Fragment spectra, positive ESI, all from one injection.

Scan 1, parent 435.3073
123.074, 23; 123.083, 84; 319.223, 24 <C18H32NaO3+ loss of C6H12O2>; 333.239, 64; 347.255, 20;
361.270, 59; 361.310, 23 <C24H41O2+ loss of H3NaO3>; 375.286, 76 <C22H40NaO3+ loss of C2H4O2>; 417.293, 21; 435.304, 100 <C24H44NaO5+ precursor>
ID: Likely formula C24H44O5 ([M+Na]+, ion C24H44NaO5+). Confidence 0.75. Retention time: 10.0 min.

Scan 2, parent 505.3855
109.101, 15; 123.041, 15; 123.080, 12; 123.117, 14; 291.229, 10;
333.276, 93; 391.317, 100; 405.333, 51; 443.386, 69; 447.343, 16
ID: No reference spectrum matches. Formula: undetermined. Small ions: 123.117 C9H15+, 109.101 C8H13+. Retention time: 10.5 min.

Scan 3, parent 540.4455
89.059, 77; 107.070, 6 <C4H11O3+>; 130.086, 4; 133.085, 100; 151.096, 3;
177.112, 26; 195.122, 3; 239.148, 5 <C10H23O6+>; 283.174, 6 <C12H27O7+>; 327.200, 20 <C14H31O8+>
ID: [M+NH4]+ of C28H58O8; a weak lead is CCCCCCCCCCCCCCOCCOCCOCCOCCOCCOCCOCCO or something close to it. Class: Organooxygen compounds. Confidence 0.59. Retention time: 10.6 min.
Ranked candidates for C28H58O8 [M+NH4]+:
  CCCCCCCCCCCCCCOCCOCCOCCOCCOCCOCCOCCO 0.59
  none of these 0.41

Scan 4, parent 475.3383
109.099, 1; 123.078, 2; 123.114, 1; 361.234, 1 <C20H34NaO4+ loss of C7H14O>; 387.323, 18;
413.338, 6 <C26H46NaO2+ loss of CH2O3>; 415.280, 2 <C24H40NaO4+ loss of C3H8O>; 417.297, 4; 457.327, 9 <C27H46NaO4+ loss of H2O>; 475.340, 100 <C27H48NaO5+ precursor>
ID: Likely formula C27H48O5 ([M+Na]+, ion C27H48NaO5+). Confidence 0.78. Retention time: 10.2 min.

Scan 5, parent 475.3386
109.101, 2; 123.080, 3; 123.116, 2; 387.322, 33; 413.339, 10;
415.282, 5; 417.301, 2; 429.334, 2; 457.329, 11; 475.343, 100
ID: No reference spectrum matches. Formula candidates: C29H47O5+ 0.63; C24H47N2O7+ 0.20; C27H48NaO5+ 0.11. Under C29H47O5+: peaks explained: 457.329 C29H45O4+, 429.334 C28H45O3+, 417.301 C26H41O4+, 415.282 C26H39O4+, 413.339 C28H45O2+, 387.322 C26H43O2+, 123.116 C9H15+, 109.101 C8H13+. Losses from the precursor: H2O to 457.329. Retention time: 9.8 min.

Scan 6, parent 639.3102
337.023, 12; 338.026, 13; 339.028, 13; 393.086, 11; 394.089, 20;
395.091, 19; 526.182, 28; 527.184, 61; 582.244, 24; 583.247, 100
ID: Best ion formula, uncertain: C33H51O8P2+. The selected precursor is its M+2 isotope peak. Retention time: 10.5 min.

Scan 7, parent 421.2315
109.101, 9 <C8H13+>; 146.981, 38 <C2H5NaO4P+>; 203.044, 12 <C6H13NaO4P+>; 221.054, 18 <C6H15NaO5P+>; 309.203, 12;
321.143, 74 <C12H27NaO6P+ loss of C6H12O>; 347.255, 12; 361.271, 17; 403.280, 9; 421.230, 100 <C18H39NaO7P+ precursor>
ID: [M+Na]+ of C18H39O7P; best candidate, uncertain: Tri(butoxyethyl)phosphate, CCCCOCCOP(=O)(OCCOCCCC)OCCOCCCC. Class: Organic phosphoric acids and derivatives. Confidence 0.61. Retention time: 9.6 min.
Ranked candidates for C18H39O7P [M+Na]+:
  Tri(butoxyethyl)phosphate, CCCCOCCOP(=O)(OCCOCCCC)OCCOCCCC 0.67
  tris[2-(2-methylpropoxy)ethyl] phosphate, CC(C)COCCOP(=O)(OCCOCC(C)C)OCCOCC(C)C 0.09
  none of these 0.24

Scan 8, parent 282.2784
83.085, 15 <C6H11+ loss of C12H25NO>; 95.085, 13 <C7H11+ loss of C11H25NO>; 97.101, 18 <C7H13+ loss of C11H23NO>; 111.117, 14 <C8H15+ loss of C10H21NO>; 121.101, 12 <C9H13+ loss of C9H23NO>;
135.116, 14 <C10H15+ loss of C8H21NO>; 149.132, 13 <C11H17+ loss of C7H19NO>; 247.242, 37 <C18H31+ loss of H2O + NH3>; 265.252, 30 <C18H33O+ loss of NH3>; 282.279, 100 <C18H36NO+ precursor>
ID: Tentatively the lipid FA 18:1 amide (C18H35NO, [M+H]+). Confidence 0.51. Retention time: 10.6 min.

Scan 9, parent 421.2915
249.182, 4; 263.198, 14 <C15H28NaO2+ loss of C8H14O3>; 291.229, 6 <C17H32NaO2+ loss of C6H10O3>; 305.210, 4 <C17H30NaO3+ loss of C6H12O2>; 319.223, 6 <C18H32NaO3+ loss of C5H10O2>;
321.239, 8 <C18H34NaO3+ loss of C5H8O2>; 361.270, 100 <C21H38NaO3+ loss of C2H4O2>; 361.305, 4; 403.316, 7; 421.287, 27 <C23H42NaO5+ precursor>
ID: Best ion formula, uncertain: C23H42NaO5+. Confidence 0.79. Retention time: 9.7 min.

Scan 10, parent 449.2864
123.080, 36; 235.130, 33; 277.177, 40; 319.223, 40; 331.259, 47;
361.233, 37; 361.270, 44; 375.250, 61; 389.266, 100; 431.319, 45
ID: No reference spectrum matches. Formula candidates: C24H42NaO6+ 0.10. Losses from the precursor: C2H4O2 to 389.266. Retention time: 9.5 min.

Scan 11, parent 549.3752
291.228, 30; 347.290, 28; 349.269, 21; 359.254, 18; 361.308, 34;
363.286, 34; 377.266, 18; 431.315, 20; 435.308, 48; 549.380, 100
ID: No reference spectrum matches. Formula candidates: C30H54NaO7+ 0.58. The first would be C30H54O7 as [M+Na]+. Under C30H54NaO7+: main product ions: 359.254 C21H36NaO3+, 349.269 C20H38NaO3+, 347.290 C21H40NaO2+, 291.228 C17H32NaO2+. Retention time: 9.8 min.

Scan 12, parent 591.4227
209.078, 53 <C9H14NaO4+>; 223.094, 28 <C10H16NaO4+>; 333.275, 70 <C20H38NaO2+>; 389.339, 23; 391.317, 54;
403.355, 25; 405.333, 85; 477.356, 45; 531.394, 25; 591.424, 100 <C33H60NaO7+ precursor>
ID: Best ion formula, uncertain: C33H60NaO7+. This scan alone may not settle the call. Confidence 0.72. Retention time: 10.3 min.

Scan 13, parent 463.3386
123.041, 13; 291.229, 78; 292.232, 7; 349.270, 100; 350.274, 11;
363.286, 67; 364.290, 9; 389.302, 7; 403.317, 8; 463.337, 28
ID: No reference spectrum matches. Formula candidates: C26H48NaO5+ 0.10. Retention time: 10.0 min.

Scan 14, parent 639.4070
123.041, 18; 137.057, 7 <C6H10NaO2+>; 181.083, 8 <C8H14NaO3+>; 193.083, 6 <C9H14NaO3+>; 195.098, 6 <C9H16NaO3+>;
197.078, 5 <C8H14NaO4+>; 235.130, 5 <C12H20NaO3+>; 237.109, 6 <C11H18NaO4+>; 335.220, 5; 639.406, 100 <C33H60NaO10+ precursor>
ID: [M+Na]+ of C33H60O10; a weak lead is Nonoxynol-9, CCCCCCCCCc1ccc(OCCOCCOCCOCCOCCOCCOCCOCCOCCO)cc1 or something close to it. This ion alone may not settle the call. Confidence 0.68. Retention time: 9.9 min.

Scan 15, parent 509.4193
95.085, 36 <C7H11+>; 109.101, 100 <C8H13+>; 111.116, 37 <C8H15+>; 123.116, 49 <C9H15+>; 137.096, 38 <C9H13O+>;
137.132, 36 <C10H17+>; 151.148, 61 <C11H19+>; 155.106, 59 <C9H15O2+>; 455.386, 44 <C31H51O2+ loss of 3 H2O>; 473.395, 49 <C31H53O3+ loss of 2 H2O>
ID: Best ion formula, uncertain: C31H57O5+. Confidence 0.65. Retention time: 10.8 min.

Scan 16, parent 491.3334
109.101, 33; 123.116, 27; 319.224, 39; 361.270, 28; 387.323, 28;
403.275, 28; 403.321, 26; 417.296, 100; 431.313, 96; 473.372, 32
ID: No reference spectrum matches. Formula candidates: C27H48NaO6+ 0.09. Losses from the precursor: C2H4O2 to 431.313. Small ions: 123.116 C9H15+, 109.101 C8H13+. Retention time: 10.1 min.

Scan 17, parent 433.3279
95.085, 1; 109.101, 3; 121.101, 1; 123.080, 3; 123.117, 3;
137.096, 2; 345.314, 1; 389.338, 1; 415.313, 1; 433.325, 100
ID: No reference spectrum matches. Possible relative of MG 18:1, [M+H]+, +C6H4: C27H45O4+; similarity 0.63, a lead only. Formula candidates: C27H45O4+ 0.60; C22H45N2O6+ 0.10. Under C27H45O4+: peaks explained: 389.338 C26H45O2+, 345.314 C24H41O+, 137.096 C9H13O+, 123.117 C9H15+, 121.101 C9H13+, 109.101 C8H13+, 95.085 C7H11+. Losses from the precursor: CO2 to 389.338. Retention time: 10.4 min.

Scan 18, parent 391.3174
109.101, 2; 123.116, 1; 333.276, 62; 334.279, 11; 345.314, 1;
373.309, 4 <C23H42NaO2+ loss of H2O>; 391.317, 100 <C23H44NaO3+ precursor>
ID: Best ion formula, uncertain: C23H44NaO3+. Confidence 0.64. Retention time: 10.3 min.
Ranked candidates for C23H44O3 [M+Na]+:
  CC(C)CCCC(C)CCCC(C)CCCC(C)(O)C1=COC(C)(C)O1 0.08
  1-[(4R)-2,2-dimethyl-1,3-dioxolan-4-yl]octadec-2-en-1-ol, CCCCCCCCCCCCCCCC=CC(O)C1COC(C)(C)O1 0.06
  none of these 0.86

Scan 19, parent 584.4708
87.044, 4 <C4H7O2+>; 89.059, 80 <C4H9O2+>; 107.070, 7 <C4H11O3+>; 109.101, 3; 130.086, 5;
133.086, 100 <C6H13O3+>; 177.112, 26 <C8H17O4+>; 283.174, 3; 327.201, 4; 371.226, 9 <C16H35O9+>
ID: [M+NH4]+ of C30H62O9; a weak lead is CCCCCCCCCCCCCCOCCOCCOCCOCCOCCOCCOCCOCCO or something close to it. Confidence 0.59. Retention time: 10.6 min.
Ranked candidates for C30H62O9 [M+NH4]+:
  CCCCCCCCCCCCCCOCCOCCOCCOCCOCCOCCOCCOCCO 0.59
  none of these 0.41

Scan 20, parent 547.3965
111.003, 4; 123.080, 3; 195.098, 3 <C9H16NaO3+>; 441.370, 5; 459.381, 26;
485.395, 9 <C30H54NaO3+ loss of CH2O3>; 487.376, 3; 489.398, 4; 529.385, 8 <C31H54NaO5+ loss of H2O>; 547.397, 100 <C31H56NaO6+ precursor>
ID: Likely formula C31H56O6 ([M+Na]+, ion C31H56NaO6+). Confidence 0.75. Retention time: 10.4 min.

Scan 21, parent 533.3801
289.213, 7 <C17H30NaO2+>; 361.270, 37 <C21H38NaO3+ loss of C9H16O3>; 419.312, 37; 433.328, 40; 445.368, 14 <C29H49O3+ loss of CH5NaO3>;
471.381, 8 <C29H52NaO3+ loss of CH2O3>; 473.360, 7 <C28H50NaO4+ loss of C2H4O2>; 475.338, 7; 515.370, 13 <C30H52NaO5+ loss of H2O>; 533.383, 100 <C30H54NaO6+ precursor>
ID: Likely formula C30H54O6 ([M+Na]+, ion C30H54NaO6+). Confidence 0.82. Retention time: 10.2 min.

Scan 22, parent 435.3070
263.161, 11 <C14H24NaO3+ loss of C10H20O2>; 347.254, 6 <C20H36NaO3+ loss of C4H8O2>; 347.290, 42 <C21H40NaO2+ loss of C3H4O3>; 359.254, 10 <C21H36NaO3+ loss of C3H8O2>; 361.234, 7 <C20H34NaO4+ loss of C4H10O>;
373.306, 14 <C23H42NaO2+ loss of CH2O3>; 375.249, 23 <C21H36NaO4+ loss of C3H8O>; 377.265, 16 <C21H38NaO4+ loss of C3H6O>; 417.297, 19 <C24H42NaO4+ loss of H2O>; 435.310, 100 <C24H44NaO5+ precursor>
ID: Likely formula C24H44O5 ([M+Na]+, ion C24H44NaO5+). Confidence 0.88. Retention time: 9.4 min.

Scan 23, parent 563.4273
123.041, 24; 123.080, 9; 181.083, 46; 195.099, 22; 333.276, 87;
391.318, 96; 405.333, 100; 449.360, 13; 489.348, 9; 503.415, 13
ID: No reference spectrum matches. Formula: undetermined. Retention time: 10.5 min.

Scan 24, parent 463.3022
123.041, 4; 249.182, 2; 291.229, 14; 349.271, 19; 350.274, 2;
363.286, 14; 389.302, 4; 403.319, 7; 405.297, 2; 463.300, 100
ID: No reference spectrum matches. Formula: undetermined. Losses from the precursor: C2H2O3 to 389.302. Retention time: 9.9 min.

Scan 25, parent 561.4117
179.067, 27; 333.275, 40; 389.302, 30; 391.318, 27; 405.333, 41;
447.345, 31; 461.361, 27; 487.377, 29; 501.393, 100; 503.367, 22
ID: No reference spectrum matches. Formula: undetermined. Losses from the precursor: C2H4O2 to 501.393. Retention time: 10.5 min.

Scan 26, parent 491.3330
123.080, 5; 319.188, 5 <C17H28NaO4+ loss of C10H20O2>; 319.224, 8; 377.266, 6; 391.282, 5;
403.318, 21; 429.334, 8 <C26H46NaO3+ loss of CH2O3>; 431.270, 9; 473.323, 15 <C27H46NaO5+ loss of H2O>; 491.337, 100 <C27H48NaO6+ precursor>
ID: Likely formula C27H48O6 ([M+Na]+, ion C27H48NaO6+). Confidence 0.75. Retention time: 9.6 min.

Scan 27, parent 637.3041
239.046, 8 <C11H12O4P+>; 255.120, 8 <C13H19O5+>; 337.023, 32; 391.318, 10 <C25H43O3+>; 393.085, 52 <C15H23O8P2+>;
469.116, 14 <C21H27O8P2+ loss of C12H24>; 525.179, 77 <C25H35O8P2+ loss of C8H16>; 526.182, 18; 581.241, 100 <C29H43O8P2+ loss of C4H8>; 582.245, 30
ID: Best ion formula, uncertain: C33H51O8P2+. Confidence 0.58. Retention time: 10.5 min.
Ranked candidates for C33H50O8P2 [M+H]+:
  CC(C)(C)c1ccc(OP2(=O)OCC3(CO2)COP(=O)(Oc2ccc(C(C)(C)C)cc2C(C)(C)C)OC3)c(C(C)(C)C)c1 0.47
  none of these 0.53

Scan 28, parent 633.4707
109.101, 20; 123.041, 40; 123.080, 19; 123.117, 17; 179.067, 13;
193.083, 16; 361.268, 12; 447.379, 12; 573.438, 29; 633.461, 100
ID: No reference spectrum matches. Formula: undetermined. Small ions: 123.117 C9H15+, 109.101 C8H13+. Retention time: 10.8 min.

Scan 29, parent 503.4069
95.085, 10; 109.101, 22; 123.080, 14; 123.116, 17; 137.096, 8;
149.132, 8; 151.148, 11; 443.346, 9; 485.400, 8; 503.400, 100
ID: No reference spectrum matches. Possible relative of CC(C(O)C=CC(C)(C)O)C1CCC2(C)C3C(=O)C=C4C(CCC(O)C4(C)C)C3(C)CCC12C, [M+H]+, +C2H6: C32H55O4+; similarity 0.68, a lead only. Formula candidates: C32H55O4+ 0.65. The first would be C32H54O4 as [M+H]+. Under C32H55O4+: main product ions: 485.400 C32H53O3+, 151.148 C11H19+, 149.132 C11H17+, 137.096 C9H13O+, 123.116 C9H15+, 109.101 C8H13+, 95.085 C7H11+. Retention time: 10.8 min.

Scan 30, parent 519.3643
169.047, 13 <C6H10NaO4+>; 347.255, 13; 373.307, 100 <C23H42NaO2+ loss of C6H10O4>; 419.314, 12; 431.387, 29;
445.329, 14; 459.345, 48; 461.365, 23; 501.398, 18; 519.366, 92 <C29H52NaO6+ precursor>
ID: Best ion formula, uncertain: C29H52NaO6+. Confidence 0.65. Retention time: 10.2 min.

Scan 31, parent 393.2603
109.101, 22 <C8H13+>; 123.080, 42; 123.116, 19 <C9H15+>; 205.156, 17 <C12H22NaO+ loss of C9H16O4>; 277.177, 19 <C15H26NaO3+ loss of C6H12O2>;
291.192, 28 <C16H28NaO3+ loss of C5H10O2>; 319.224, 31; 347.295, 19; 375.289, 51; 393.261, 100 <C21H38NaO5+ precursor>
ID: Likely formula C21H38O5 ([M+Na]+, ion C21H38NaO5+). This scan alone may not settle the call. Confidence 0.82. Retention time: 9.5 min.

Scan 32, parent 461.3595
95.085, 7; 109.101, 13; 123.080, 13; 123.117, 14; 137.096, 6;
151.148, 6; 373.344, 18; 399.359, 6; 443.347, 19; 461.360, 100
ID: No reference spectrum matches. Formula candidates: C24H49N2O6+ 0.25. Losses from the precursor: H2O to 443.347. Small ions: 151.148 C11H19+, 123.117 C9H15+, 109.101 C8H13+, 95.085 C7H11+. Retention time: 10.7 min.

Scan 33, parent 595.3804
123.041, 34; 137.057, 14 <C6H10NaO2+>; 177.088, 10 <C9H14NaO2+>; 181.083, 17 <C8H14NaO3+>; 237.110, 10;
291.229, 19 <C17H32NaO2+>; 349.270, 34 <C20H38NaO3+>; 363.286, 38 <C21H40NaO3+>; 421.329, 13; 595.379, 100 <C31H56NaO9+ precursor>
ID: Likely formula C31H56O9 ([M+Na]+, ion C31H56NaO9+). This ion alone may not settle the call. Confidence 0.74. Retention time: 9.9 min.

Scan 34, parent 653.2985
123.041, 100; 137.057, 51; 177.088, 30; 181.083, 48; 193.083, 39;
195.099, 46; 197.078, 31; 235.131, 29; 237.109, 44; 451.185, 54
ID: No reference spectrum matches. Formula candidates: C40H42N2NaO5+ 0.20. Retention time: 9.9 min.

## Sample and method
MS platform: LTQ Orbitrap Elite
Sample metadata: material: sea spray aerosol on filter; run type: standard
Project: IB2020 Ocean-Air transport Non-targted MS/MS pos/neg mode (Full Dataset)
